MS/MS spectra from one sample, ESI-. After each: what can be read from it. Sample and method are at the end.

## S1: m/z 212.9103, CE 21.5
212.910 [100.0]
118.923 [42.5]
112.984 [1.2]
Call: Reads as inorganic or metal-containing ion. Confidence 0.80. Observed at 489 s.

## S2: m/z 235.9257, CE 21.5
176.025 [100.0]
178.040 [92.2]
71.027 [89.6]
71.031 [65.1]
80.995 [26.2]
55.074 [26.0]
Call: Reads as inorganic or metal-containing ion. A better scan would help confirm this. Confidence 0.78. Observed at 489 s.

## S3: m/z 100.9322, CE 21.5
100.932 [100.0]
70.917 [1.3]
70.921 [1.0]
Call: Reads as inorganic or metal-containing ion. A better scan would help confirm this. Confidence 0.78. Observed at 488 s.

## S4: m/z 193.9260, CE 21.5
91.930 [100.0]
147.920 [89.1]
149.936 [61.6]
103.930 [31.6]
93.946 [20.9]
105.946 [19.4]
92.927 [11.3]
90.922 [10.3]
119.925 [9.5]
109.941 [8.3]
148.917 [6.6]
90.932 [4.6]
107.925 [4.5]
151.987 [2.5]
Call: Reads as inorganic or metal-containing ion. Confidence 0.80. Observed at 488 s.

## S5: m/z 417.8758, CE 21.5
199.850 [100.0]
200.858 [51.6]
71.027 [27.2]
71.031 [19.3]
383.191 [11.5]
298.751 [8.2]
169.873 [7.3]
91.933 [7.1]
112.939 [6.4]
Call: Reads as inorganic or metal-containing ion. A better scan would help confirm this. Confidence 0.78. Observed at 488 s.

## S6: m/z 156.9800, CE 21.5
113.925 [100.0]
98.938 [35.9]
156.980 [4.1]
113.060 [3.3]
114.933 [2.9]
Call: Reads as inorganic or metal-containing ion. Confidence 0.80. Observed at 488 s.

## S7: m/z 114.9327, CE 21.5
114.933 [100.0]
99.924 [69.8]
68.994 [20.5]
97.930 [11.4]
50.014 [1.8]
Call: Reads as inorganic or metal-containing ion. A better scan would help confirm this. Confidence 0.78. Observed at 488 s.

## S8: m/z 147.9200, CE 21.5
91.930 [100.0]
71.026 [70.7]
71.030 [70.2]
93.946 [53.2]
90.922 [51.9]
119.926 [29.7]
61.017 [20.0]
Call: Reads as inorganic or metal-containing ion. Confidence 0.80. Observed at 487 s.

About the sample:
Source: Solanum lycopersicum
Mass spectrometer: Thermo Q Exactive Plus Orbitrap
This injection: treatment: control (no waterlogging); extract: isopropanol/chloroform/methanol lipid extraction; method: C30 reversed phase, negative mode; material: roots; strain: Moneymaker; chromatography: Reversed phase; Thermo Accucore C30 (150 x 2.1mm,2.6um)
Data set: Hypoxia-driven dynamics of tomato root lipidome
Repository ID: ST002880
